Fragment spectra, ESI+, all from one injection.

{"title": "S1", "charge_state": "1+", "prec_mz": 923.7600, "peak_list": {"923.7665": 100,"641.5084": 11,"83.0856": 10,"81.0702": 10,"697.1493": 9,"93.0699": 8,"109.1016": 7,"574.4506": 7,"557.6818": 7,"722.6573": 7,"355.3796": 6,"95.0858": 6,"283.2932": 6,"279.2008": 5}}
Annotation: Best ion formula, uncertain: C57H102NaO7+. Retention 1316 s.

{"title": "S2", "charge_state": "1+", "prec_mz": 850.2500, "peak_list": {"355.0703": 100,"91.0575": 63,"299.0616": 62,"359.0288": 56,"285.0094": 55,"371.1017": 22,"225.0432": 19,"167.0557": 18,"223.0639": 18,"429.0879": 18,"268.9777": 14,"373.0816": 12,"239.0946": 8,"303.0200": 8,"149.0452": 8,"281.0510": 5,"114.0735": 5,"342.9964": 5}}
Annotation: Reads as siloxane background ion. Retention 1274 s.

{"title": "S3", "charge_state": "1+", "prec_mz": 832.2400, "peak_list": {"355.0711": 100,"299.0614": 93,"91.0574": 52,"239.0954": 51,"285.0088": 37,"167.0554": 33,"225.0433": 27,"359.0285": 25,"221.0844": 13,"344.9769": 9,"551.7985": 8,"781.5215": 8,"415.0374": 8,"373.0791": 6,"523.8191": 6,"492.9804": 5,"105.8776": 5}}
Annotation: Reads as siloxane background ion. Retention 1270 s.

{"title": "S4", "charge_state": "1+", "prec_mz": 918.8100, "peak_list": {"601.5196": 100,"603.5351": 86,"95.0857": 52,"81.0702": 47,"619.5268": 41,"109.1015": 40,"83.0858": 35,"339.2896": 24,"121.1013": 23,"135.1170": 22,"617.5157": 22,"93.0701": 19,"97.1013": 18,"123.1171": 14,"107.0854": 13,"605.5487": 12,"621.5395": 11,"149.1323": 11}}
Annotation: Best ion formula, uncertain: C57H108NO7+. Retention 1304 s.
Annotated peaks: 619.5268 = C39H71O5+; 617.5157 = C39H69O5+; 605.5487 = C39H73O4+; 603.5351 = C39H71O4+; 601.5196 = C39H69O4+; 339.2896 = C21H39O3+; 149.1323 = C11H17+; 135.1170 = C10H15+; 123.1171 = C9H15+; 121.1013 = C9H13+; 109.1015 = C8H13+; 107.0854 = C8H11+; 97.1013 = C7H13+; 95.0857 = C7H11+; 93.0701 = C7H9+; 83.0858 = C6H11+; 81.0702 = C6H9+

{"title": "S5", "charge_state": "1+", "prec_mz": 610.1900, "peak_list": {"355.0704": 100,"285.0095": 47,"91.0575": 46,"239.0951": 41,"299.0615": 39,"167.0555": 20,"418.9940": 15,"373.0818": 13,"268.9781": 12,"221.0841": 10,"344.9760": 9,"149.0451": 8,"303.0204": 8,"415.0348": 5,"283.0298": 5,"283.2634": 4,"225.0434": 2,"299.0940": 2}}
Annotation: Reads as siloxane background ion. Retention 1316 s.

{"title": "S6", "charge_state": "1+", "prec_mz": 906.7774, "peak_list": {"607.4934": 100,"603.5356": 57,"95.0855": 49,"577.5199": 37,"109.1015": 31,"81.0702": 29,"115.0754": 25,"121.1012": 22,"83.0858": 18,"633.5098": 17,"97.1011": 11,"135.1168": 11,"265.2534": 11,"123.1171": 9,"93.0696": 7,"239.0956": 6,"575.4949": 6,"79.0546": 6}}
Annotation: Best ion formula, uncertain: C55H104NO8+. Retention 1251 s.
Annotated peaks: 633.5098 = C39H69O6+; 607.4934 = C37H67O6+; 603.5356 = C39H71O4+; 577.5199 = C37H69O4+; 265.2534 = C18H33O+; 135.1168 = C10H15+; 123.1171 = C9H15+; 121.1012 = C9H13+; 115.0754 = C6H11O2+; 109.1015 = C8H13+; 97.1011 = C7H13+; 95.0855 = C7H11+; 93.0696 = C7H9+; 83.0858 = C6H11+; 81.0702 = C6H9+; 79.0546 = C6H7+

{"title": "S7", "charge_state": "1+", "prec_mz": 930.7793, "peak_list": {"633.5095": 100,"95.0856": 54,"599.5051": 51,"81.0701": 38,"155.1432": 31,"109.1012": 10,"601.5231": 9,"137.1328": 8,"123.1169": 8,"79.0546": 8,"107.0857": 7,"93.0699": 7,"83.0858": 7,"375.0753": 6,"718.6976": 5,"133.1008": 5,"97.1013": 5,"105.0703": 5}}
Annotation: Best ion formula, uncertain: C57H104NO8+. Retention 1260 s.
Annotated peaks: 633.5095 = C39H69O6+; 601.5231 = C39H69O4+; 599.5051 = C39H67O4+; 155.1432 = C10H19O+; 137.1328 = C10H17+; 133.1008 = C10H13+; 123.1169 = C9H15+; 109.1012 = C8H13+; 107.0857 = C8H11+; 105.0703 = C8H9+; 97.1013 = C7H13+; 95.0856 = C7H11+; 93.0699 = C7H9+; 83.0858 = C6H11+; 81.0701 = C6H9+; 79.0546 = C6H7+

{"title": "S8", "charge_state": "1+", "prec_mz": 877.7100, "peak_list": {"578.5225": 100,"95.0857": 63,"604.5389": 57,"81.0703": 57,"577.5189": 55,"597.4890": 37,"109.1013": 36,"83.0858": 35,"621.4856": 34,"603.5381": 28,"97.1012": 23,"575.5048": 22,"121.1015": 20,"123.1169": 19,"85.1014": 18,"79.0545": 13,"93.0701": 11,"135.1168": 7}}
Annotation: By mass alone: 135.1168 C10H15+, 123.1169 C9H15+, 121.1015 C9H13+, 109.1013 C8H13+, 97.1012 C7H13+, 95.0857 C7H11+, 93.0701 C7H9+, 85.1014 C6H13+, 83.0858 C6H11+, 81.0703 C6H9+, 79.0545 C6H7+. Retention 1306 s.

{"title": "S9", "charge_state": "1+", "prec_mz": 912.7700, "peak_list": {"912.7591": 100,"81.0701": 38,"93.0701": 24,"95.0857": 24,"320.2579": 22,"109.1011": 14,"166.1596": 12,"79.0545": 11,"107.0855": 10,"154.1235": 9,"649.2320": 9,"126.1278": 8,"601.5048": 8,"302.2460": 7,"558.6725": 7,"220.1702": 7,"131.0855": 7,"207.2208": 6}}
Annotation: Best ion formula, uncertain: C55H103NNaO7+. Another ion of the same compound would help confirm this. Retention 1287 s.
Annotated peaks: 912.7591 = precursor; 601.5048 = C35H69O7+; 302.2460 = C18H33NNaO+; 220.1702 = C14H22NO+; 166.1596 = C11H20N+; 154.1235 = C9H16NO+; 131.0855 = C10H11+; 126.1278 = C8H16N+; 109.1011 = C8H13+; 107.0855 = C8H11+; 95.0857 = C7H11+; 93.0701 = C7H9+; 81.0701 = C6H9+; 79.0545 = C6H7+

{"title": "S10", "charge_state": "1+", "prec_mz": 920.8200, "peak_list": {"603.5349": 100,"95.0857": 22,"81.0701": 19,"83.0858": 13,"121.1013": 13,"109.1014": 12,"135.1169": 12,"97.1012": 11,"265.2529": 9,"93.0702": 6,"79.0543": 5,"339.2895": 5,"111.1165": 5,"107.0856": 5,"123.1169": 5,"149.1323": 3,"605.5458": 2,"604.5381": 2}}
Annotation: Best ion formula, uncertain: C57H108NO7+. Retention 1284 s.

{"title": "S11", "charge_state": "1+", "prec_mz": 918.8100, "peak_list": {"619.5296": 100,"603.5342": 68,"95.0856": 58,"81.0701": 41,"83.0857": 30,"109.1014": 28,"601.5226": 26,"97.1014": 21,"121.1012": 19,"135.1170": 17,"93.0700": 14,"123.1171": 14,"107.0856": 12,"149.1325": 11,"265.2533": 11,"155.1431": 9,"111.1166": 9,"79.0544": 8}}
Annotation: Best ion formula, uncertain: C57H108NO7+. Likely class: Glycerolipids. Retention 1253 s.
Annotated peaks: 619.5296 = C39H71O5+; 603.5342 = C39H71O4+; 601.5226 = C39H69O4+; 265.2533 = C18H33O+; 155.1431 = C10H19O+; 149.1325 = C11H17+; 135.1170 = C10H15+; 123.1171 = C9H15+; 121.1012 = C9H13+; 111.1166 = C8H15+; 109.1014 = C8H13+; 107.0856 = C8H11+; 97.1014 = C7H13+; 95.0856 = C7H11+; 93.0700 = C7H9+; 83.0857 = C6H11+; 81.0701 = C6H9+; 79.0544 = C6H7+

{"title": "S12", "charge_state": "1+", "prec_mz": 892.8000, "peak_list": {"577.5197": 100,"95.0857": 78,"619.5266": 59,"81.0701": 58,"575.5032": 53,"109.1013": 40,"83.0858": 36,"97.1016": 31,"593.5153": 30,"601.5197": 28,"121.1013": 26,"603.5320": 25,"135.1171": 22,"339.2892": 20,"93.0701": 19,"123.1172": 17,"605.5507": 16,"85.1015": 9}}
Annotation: Best ion formula, uncertain: C55H106NO7+. Retention 1282 s.
Annotated peaks: 619.5266 = C39H71O5+; 605.5507 = C39H73O4+; 603.5320 = C39H71O4+; 593.5153 = C37H69O5+; 577.5197 = C37H69O4+; 575.5032 = C37H67O4+; 339.2892 = C21H39O3+; 135.1171 = C10H15+; 123.1172 = C9H15+; 121.1013 = C9H13+; 109.1013 = C8H13+; 97.1016 = C7H13+; 95.0857 = C7H11+; 93.0701 = C7H9+; 85.1015 = C6H13+; 83.0858 = C6H11+; 81.0701 = C6H9+

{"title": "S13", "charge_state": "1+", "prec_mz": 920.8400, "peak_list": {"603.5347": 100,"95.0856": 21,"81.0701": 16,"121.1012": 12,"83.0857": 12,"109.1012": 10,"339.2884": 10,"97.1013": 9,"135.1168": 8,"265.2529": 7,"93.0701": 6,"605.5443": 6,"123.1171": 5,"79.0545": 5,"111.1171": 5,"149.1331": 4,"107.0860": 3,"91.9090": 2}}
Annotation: By mass alone: 135.1168 C10H15+, 121.1012 C9H13+, 109.1012 C8H13+, 97.1013 C7H13+, 95.0856 C7H11+, 93.0701 C7H9+, 83.0857 C6H11+, 81.0701 C6H9+. Retention 1281 s.

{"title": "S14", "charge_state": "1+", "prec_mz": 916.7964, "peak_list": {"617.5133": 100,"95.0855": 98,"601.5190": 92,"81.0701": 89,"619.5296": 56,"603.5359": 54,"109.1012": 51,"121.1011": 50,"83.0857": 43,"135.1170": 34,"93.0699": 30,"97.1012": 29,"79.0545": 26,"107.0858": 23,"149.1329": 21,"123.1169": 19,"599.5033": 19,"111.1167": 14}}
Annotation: Best ion formula, uncertain: C57H106NO7+. Retention 1314 s.
Annotated peaks: 619.5296 = C39H71O5+; 617.5133 = C39H69O5+; 603.5359 = C39H71O4+; 601.5190 = C39H69O4+; 599.5033 = C39H67O4+; 149.1329 = C11H17+; 135.1170 = C10H15+; 123.1169 = C9H15+; 121.1011 = C9H13+; 111.1167 = C8H15+; 109.1012 = C8H13+; 107.0858 = C8H11+; 97.1012 = C7H13+; 95.0855 = C7H11+; 93.0699 = C7H9+; 83.0857 = C6H11+; 81.0701 = C6H9+; 79.0545 = C6H7+

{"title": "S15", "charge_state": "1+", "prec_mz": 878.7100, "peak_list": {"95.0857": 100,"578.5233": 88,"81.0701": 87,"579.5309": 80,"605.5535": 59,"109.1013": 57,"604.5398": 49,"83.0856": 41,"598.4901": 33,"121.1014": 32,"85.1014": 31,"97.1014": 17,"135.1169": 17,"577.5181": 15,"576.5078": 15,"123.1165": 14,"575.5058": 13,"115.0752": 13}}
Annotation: By mass alone: 135.1169 C10H15+, 123.1165 C9H15+, 121.1014 C9H13+, 109.1013 C8H13+, 97.1014 C7H13+, 95.0857 C7H11+, 85.1014 C6H13+, 83.0856 C6H11+, 81.0701 C6H9+. Retention 1311 s.

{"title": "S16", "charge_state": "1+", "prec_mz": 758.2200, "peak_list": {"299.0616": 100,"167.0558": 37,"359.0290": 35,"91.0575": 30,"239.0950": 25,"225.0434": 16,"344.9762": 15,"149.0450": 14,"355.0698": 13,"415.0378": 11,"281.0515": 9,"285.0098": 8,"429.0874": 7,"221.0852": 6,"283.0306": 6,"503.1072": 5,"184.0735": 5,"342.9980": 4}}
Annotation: Reads as siloxane background ion. Retention 1281 s.

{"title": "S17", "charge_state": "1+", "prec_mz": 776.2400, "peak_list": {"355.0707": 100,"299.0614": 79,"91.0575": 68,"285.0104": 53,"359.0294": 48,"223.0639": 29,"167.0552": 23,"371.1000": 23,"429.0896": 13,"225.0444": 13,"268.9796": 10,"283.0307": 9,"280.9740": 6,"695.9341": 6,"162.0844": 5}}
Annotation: Reads as siloxane background ion. Retention 1251 s.

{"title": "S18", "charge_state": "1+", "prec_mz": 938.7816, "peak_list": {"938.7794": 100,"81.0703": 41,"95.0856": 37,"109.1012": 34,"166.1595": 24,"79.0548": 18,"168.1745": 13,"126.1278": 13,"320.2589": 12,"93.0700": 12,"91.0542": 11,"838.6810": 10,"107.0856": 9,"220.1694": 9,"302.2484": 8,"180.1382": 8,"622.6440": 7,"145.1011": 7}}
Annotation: Best ion formula, uncertain: C57H105NNaO7+. Another ion of the same compound would help confirm this. Retention 1286 s.
Annotated peaks: 938.7794 = precursor; 622.6440 = C45H82+•; 320.2589 = C20H34NO2+; 302.2484 = C20H32NO+; 220.1694 = C14H22NO+; 180.1382 = C11H18NO+; 168.1745 = C11H22N+; 166.1595 = C11H20N+; 145.1011 = C11H13+; 126.1278 = C8H16N+; 109.1012 = C8H13+; 107.0856 = C8H11+; 95.0856 = C7H11+; 93.0700 = C7H9+; 91.0542 = C7H7+; 81.0703 = C6H9+; 79.0548 = C6H7+

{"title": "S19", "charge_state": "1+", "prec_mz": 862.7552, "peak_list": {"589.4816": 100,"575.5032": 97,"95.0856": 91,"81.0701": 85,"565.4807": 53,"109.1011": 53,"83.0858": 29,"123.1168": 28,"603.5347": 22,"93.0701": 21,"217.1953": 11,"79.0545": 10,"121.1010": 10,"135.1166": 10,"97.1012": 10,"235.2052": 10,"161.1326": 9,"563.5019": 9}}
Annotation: Likely formula C53H96O7 ([M+NH4]+, ion C53H100NO7+). Likely class: Glycerolipids. Retention 1254 s.
Annotated peaks: 603.5347 = C39H71O4+; 589.4816 = C37H65O5+; 575.5032 = C37H67O4+; 565.4807 = C35H65O5+; 563.5019 = C36H67O4+; 235.2052 = C16H27O+; 217.1953 = C16H25+; 161.1326 = C12H17+; 135.1166 = C10H15+; 123.1168 = C9H15+; 121.1010 = C9H13+; 109.1011 = C8H13+; 97.1012 = C7H13+; 95.0856 = C7H11+; 93.0701 = C7H9+; 83.0858 = C6H11+; 81.0701 = C6H9+; 79.0545 = C6H7+

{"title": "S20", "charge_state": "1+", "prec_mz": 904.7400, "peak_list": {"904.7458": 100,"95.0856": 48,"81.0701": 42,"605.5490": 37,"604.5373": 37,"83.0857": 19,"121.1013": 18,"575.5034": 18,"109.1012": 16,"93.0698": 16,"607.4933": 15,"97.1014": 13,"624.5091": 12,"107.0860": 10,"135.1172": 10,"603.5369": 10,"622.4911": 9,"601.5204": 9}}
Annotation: Likely formula C58H94O6 ([M+NH4]+, ion C58H98NO6+). Likely class: Glycerolipids. Retention 1313 s.
Annotated peaks: 904.7458 = precursor; 624.5091 = C41H68O4+•; 607.4933 = C37H67O6+; 605.5490 = C39H73O4+; 603.5369 = C39H71O4+; 601.5204 = C39H69O4+; 575.5034 = C37H67O4+; 135.1172 = C10H15+; 121.1013 = C9H13+; 109.1012 = C8H13+; 107.0860 = C8H11+; 97.1014 = C7H13+; 95.0856 = C7H11+; 93.0698 = C7H9+; 83.0857 = C6H11+; 81.0701 = C6H9+

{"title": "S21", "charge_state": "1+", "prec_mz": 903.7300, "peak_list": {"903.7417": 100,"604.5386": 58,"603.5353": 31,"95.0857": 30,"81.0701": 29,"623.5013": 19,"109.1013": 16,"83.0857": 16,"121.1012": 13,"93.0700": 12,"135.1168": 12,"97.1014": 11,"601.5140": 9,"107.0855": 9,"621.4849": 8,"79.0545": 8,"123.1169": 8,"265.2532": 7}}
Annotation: Best ion formula, uncertain: C57H98NaO6+. Retention 1308 s.

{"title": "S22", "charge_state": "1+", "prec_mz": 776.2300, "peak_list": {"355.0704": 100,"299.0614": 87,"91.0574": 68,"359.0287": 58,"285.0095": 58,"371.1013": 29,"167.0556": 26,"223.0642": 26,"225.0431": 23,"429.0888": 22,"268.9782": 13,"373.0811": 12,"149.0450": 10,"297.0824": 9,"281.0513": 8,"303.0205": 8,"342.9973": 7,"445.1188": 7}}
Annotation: Reads as siloxane background ion. Retention 1249 s.

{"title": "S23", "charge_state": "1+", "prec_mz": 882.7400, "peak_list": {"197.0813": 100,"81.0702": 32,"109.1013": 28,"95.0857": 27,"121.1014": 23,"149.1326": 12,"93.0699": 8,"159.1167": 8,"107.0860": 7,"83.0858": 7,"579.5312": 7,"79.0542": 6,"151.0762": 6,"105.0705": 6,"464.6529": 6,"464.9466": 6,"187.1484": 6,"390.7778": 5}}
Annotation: Likely Ubiquinol, COc1c(O)c(C)c(CC=C(C)CCC=C(C)CCC=C(C)CCC=C(C)CCC=C(C)CCC=C(C)CCC=C(C)CCC=C(C)CCC=C(C)CCC=C(C)C)c(O)c1OC (C59H92O4, [M+NH4]+). Retention 1278 s.
Annotated peaks: 197.0813 = C10H13O4+ (piece *Cc1c(C)c(O)c(OC)c(OC)c1O); 187.1484 = C14H19+; 159.1167 = C12H15+; 151.0762 = C9H11O2+; 149.1326 = C11H17+; 121.1014 = C9H13+; 109.1013 = C8H13+; 107.0860 = C8H11+; 105.0705 = C8H9+; 95.0857 = C7H11+; 93.0699 = C7H9+; 83.0858 = C6H11+ (piece *CCC=C(C)C); 81.0702 = C6H9+; 79.0542 = C6H7+
Candidates for C59H92O4 [M+NH4]+, with the chance of each: Ubiquinol, COc1c(O)c(C)c(CC=C(C)CCC=C(C)CCC=C(C)CCC=C(C)CCC=C(C)CCC=C(C)CCC=C(C)CCC=C(C)CCC=C(C)CCC=C(C)C)c(O)c1OC, p=0.71; other, p=0.29

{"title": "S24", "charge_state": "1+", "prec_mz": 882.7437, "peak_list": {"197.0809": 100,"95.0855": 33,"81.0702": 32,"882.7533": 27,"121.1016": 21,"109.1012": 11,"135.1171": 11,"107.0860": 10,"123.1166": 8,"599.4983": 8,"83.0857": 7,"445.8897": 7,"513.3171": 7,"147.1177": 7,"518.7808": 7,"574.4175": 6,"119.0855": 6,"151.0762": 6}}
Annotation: By mass alone: 147.1177 C11H15+, 135.1171 C10H15+, 123.1166 C9H15+, 121.1016 C9H13+, 119.0855 C9H11+, 109.1012 C8H13+, 107.0860 C8H11+, 95.0855 C7H11+, 83.0857 C6H11+, 81.0702 C6H9+. Retention 1313 s.

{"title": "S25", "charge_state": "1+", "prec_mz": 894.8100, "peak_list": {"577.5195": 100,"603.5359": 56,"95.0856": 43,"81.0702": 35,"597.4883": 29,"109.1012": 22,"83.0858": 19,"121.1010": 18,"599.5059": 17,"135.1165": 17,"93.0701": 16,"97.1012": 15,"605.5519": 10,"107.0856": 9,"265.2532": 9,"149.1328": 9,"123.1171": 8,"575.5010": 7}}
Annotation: Likely formula C55H104O7 ([M+NH4]+, ion C55H108NO7+). Likely class: Glycerolipids. Retention 1300 s.
Annotated peaks: 605.5519 = C39H73O4+; 577.5195 = C37H69O4+; 265.2532 = C18H33O+; 149.1328 = C11H17+; 135.1165 = C10H15+; 123.1171 = C9H15+; 121.1010 = C9H13+; 109.1012 = C8H13+; 107.0856 = C8H11+; 97.1012 = C7H13+; 95.0856 = C7H11+; 93.0701 = C7H9+; 83.0858 = C6H11+; 81.0702 = C6H9+

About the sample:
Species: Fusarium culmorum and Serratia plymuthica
MS platform: Q-Exactive
Preparation in this study: Extracts from PDA agar plates; untargeted LC-MS/MS on a Q-Exactive.
Treatment: co-culture interaction zone
Medium: PDA agar
Project: Fusarium - Serratia Interaction
Accession: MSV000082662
